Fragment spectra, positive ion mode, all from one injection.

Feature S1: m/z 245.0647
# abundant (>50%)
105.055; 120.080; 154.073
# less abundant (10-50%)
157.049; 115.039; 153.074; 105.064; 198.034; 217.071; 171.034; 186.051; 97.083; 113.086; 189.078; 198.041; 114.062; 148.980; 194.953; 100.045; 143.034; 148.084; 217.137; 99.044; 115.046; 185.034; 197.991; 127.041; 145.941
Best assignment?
Losses from the precursor: CO to 217.071. Small ions: 115.039 C5H7O3+, 105.055 C4H9O3+, 99.044 C5H7O2+. Elutes at 238 s.

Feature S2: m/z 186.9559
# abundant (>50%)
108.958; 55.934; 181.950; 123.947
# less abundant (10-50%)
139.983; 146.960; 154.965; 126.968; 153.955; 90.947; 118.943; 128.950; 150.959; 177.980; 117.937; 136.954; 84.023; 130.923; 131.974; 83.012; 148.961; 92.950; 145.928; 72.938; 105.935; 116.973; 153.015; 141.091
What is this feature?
Reads as inorganic or metal-containing ion. A better scan would help confirm this. Estimated probability 0.78. Elutes at 243 s.

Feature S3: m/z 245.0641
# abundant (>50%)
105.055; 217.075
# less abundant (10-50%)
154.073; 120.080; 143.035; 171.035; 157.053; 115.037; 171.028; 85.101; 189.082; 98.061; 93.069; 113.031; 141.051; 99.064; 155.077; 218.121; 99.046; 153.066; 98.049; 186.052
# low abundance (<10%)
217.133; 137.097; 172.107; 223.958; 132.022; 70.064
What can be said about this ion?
Small ions: 153.066 C7H9N2O2+, 93.069 C7H9+, 70.064 C4H8N+. Elutes at 202 s.

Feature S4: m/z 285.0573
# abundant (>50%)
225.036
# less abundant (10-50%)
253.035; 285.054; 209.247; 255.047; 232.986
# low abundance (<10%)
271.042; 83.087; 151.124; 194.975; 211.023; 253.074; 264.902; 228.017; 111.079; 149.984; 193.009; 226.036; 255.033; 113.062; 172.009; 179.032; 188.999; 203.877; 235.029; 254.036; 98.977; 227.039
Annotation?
Losses from the precursor: CH2O to 255.047, C2H4O2 to 225.036. Elutes at 242 s.

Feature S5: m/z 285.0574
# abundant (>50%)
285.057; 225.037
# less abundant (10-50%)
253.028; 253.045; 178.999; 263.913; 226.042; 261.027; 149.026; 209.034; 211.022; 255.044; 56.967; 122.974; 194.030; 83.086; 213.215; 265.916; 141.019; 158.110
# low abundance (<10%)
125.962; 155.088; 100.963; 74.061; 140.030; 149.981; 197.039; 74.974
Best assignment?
Losses from the precursor: C2H4O2 to 225.037. Small ions: 141.019 C6H5O4+, 83.086 C6H11+. Elutes at 218 s.

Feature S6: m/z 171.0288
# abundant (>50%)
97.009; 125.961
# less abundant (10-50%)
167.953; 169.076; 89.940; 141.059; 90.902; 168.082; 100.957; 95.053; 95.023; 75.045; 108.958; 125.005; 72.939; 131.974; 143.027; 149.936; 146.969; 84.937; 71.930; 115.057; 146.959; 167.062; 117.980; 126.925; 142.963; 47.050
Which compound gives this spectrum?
Ion formula C7H7O5+; adduct and structure open. May be an in-source fragment. Much of the strong signal is not assigned to this ion. Elutes at 245 s.

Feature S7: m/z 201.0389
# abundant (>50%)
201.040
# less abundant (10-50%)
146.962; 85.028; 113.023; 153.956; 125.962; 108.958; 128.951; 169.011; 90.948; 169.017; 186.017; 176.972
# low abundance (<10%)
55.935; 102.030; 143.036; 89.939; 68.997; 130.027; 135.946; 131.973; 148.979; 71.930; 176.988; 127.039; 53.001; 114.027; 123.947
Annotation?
Ion C8H9O6+, likely [M+H]+ of C8H8O6; structure open. Elutes at 218 s.

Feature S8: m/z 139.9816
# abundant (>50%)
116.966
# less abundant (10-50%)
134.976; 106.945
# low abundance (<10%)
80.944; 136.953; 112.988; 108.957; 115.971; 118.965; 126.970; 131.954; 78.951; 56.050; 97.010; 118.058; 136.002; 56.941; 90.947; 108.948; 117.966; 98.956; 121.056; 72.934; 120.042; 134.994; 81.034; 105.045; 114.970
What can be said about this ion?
Reads as inorganic or metal-containing ion. Estimated probability 0.65. Elutes at 200 s.

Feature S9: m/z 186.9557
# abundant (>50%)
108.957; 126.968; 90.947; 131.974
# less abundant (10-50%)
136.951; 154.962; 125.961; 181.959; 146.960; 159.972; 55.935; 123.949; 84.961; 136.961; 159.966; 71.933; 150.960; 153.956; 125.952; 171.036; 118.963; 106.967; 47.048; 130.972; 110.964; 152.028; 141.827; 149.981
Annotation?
Reads as inorganic or metal-containing ion. Estimated probability 0.65. Elutes at 219 s.

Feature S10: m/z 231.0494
# abundant (>50%)
115.039 [C5H7O3+ loss of C4H4O4]
# less abundant (10-50%)
171.028 [C7H7O5+ loss of C2H4O2]; 143.034 [C6H7O4+ loss of C3H4O3]; 68.998 [C3HO2+ loss of C6H10O5]; 181.102; 99.044 [C5H7O2+ loss of C4H4O5]; 116.042; 182.001; 172.032
# low abundance (<10%)
108.959; 134.020; 111.011; 72.939; 163.056; 153.966; 133.101; 184.023; 69.999; 131.093; 156.042; 113.064; 121.953; 155.034 [C7H7O4+ loss of C2H4O3]; 85.016; 153.017 [C7H5O4+ loss of C2H6O3]; 153.960; 102.903; 204.951
Annotation?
Ion C9H11O7+, likely [M+H]+ of C9H10O7; structure open. A better scan would help confirm this. Estimated probability 0.72. Elutes at 232 s.

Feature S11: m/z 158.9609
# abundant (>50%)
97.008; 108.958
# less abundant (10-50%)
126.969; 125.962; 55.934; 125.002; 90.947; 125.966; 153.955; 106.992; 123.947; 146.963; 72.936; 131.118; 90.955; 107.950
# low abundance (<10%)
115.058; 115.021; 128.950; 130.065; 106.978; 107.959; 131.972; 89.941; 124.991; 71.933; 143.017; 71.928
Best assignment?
Reads as inorganic or metal-containing ion. Estimated probability 0.80. Elutes at 190 s.

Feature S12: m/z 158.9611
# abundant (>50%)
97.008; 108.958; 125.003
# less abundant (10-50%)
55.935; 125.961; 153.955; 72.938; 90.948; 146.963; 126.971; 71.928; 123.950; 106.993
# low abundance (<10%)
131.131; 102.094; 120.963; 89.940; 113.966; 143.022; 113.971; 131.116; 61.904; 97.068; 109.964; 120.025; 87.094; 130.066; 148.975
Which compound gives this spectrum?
Reads as inorganic or metal-containing ion. Estimated probability 0.80. Elutes at 216 s.

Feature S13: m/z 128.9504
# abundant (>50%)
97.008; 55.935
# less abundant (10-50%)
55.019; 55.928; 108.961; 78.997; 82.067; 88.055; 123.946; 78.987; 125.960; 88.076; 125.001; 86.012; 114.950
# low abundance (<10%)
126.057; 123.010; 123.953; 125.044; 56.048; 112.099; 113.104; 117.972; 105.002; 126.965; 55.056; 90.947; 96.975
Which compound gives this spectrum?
Tentative composition C2H3Cl2O2+. A better scan would help confirm this. Much of the strong signal is not assigned to this ion. Elutes at 247 s.

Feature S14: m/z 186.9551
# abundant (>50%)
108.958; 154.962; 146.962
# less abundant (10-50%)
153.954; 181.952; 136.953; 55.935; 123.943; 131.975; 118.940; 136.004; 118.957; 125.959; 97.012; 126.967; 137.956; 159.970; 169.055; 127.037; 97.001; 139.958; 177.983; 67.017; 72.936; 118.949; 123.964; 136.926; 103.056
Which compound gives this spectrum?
Reads as inorganic or metal-containing ion. Estimated probability 0.80. Elutes at 182 s.

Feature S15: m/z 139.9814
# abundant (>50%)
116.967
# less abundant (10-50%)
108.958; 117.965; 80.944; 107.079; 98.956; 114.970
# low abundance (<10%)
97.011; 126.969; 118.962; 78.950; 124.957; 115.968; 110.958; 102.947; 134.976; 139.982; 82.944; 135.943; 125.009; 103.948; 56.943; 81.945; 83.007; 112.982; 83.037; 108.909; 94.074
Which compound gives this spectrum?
Reads as inorganic or metal-containing ion. Estimated probability 0.65. Elutes at 179 s.

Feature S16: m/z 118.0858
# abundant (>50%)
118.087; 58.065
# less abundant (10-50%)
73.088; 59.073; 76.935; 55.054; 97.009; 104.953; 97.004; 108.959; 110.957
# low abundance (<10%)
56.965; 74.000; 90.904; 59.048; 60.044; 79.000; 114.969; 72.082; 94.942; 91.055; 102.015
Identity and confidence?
Losses from the precursor: C2H4O2 to 58.065. Small ions: 60.044 C2H6NO+, 59.048 C3H7O+, 58.065 C3H8N+, 55.054 C4H7+. Ranked ion formulas (unconfirmed): C5H12NO2+ (39% of fragment height). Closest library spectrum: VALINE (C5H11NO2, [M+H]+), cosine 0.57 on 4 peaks; too weak to name it. Elutes at 223 s.

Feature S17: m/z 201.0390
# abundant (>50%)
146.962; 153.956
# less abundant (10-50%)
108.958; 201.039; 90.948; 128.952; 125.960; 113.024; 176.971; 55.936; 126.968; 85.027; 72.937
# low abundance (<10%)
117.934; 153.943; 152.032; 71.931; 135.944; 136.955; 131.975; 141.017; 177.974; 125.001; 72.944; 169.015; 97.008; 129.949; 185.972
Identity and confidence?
Ion C8H9O6+, likely [M+H]+ of C8H8O6; structure open. Much of the strong signal is not assigned to this ion. Elutes at 194 s.

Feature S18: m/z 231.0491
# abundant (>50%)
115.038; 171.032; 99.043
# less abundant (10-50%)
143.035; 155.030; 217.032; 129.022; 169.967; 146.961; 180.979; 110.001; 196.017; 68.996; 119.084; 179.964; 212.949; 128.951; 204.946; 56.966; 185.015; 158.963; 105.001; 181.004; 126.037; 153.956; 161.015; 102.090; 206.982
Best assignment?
Tentative composition C9H11O7+. Much of the strong signal is not assigned to this ion. Elutes at 207 s.

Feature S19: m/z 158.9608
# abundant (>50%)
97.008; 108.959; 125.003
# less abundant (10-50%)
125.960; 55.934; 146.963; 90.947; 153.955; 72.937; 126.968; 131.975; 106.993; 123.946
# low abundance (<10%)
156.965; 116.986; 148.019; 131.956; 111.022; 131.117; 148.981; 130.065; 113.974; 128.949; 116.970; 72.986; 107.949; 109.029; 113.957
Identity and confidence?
Reads as inorganic or metal-containing ion. Estimated probability 0.80. Elutes at 239 s.

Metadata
Sample origin: Dictyotales
Acquired on: UHPLC-ESI-MS qTof
Preparation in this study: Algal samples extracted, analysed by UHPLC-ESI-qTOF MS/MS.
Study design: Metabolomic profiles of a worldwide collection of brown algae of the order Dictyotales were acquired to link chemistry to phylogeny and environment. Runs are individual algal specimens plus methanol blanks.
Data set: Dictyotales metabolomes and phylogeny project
